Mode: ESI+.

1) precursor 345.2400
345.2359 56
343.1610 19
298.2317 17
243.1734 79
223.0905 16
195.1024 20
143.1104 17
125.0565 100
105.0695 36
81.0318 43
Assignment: Small ions: 105.0695 C8H9+. Eluted at 12.4 min.

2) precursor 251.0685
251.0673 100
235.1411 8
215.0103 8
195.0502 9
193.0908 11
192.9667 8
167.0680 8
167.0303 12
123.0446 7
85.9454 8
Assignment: Composition C14H12NaO3+; not identified further. This ion alone may not settle the call. Eluted at 12.4 min.

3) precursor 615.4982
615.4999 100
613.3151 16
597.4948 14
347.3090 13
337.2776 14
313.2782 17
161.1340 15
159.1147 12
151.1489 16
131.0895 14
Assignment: Best ion formula, uncertain: C39H67O5+. Eluted at 12.4 min.

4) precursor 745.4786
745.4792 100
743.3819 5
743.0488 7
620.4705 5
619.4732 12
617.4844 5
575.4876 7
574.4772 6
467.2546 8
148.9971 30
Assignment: Best ion formula, uncertain: C41H71NaO8P+. Eluted at 12.4 min.

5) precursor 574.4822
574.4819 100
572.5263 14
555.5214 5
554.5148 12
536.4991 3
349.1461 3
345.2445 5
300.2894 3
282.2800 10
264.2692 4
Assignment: Best ion formula, uncertain: C36H64NO4+. A better scan would help confirm this. Eluted at 12.5 min.

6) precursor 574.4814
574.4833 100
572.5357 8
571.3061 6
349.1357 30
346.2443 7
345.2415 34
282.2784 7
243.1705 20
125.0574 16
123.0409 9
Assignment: Best ion formula, uncertain: C36H64NO4+. A better scan would help confirm this. Eluted at 12.5 min.

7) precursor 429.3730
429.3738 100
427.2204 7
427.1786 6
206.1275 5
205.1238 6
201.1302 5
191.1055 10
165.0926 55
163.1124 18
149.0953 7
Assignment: Composition C29H49O2+; not identified further. Eluted at 12.5 min.

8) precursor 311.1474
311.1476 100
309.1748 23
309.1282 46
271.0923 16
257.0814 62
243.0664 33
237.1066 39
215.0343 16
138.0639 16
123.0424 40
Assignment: Best ion formula, uncertain: C14H24NaO6+. A better scan would help confirm this. Eluted at 12.6 min.

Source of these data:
Sample origin: Citrus sinensis
Acquired on: maXis 4G
Preparation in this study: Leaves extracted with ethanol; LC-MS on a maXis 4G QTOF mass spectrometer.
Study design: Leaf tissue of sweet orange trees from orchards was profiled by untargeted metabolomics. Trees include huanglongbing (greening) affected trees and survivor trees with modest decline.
Extract: ethanol
Material: leaf
Method: maXis 4G LC-MS
Project: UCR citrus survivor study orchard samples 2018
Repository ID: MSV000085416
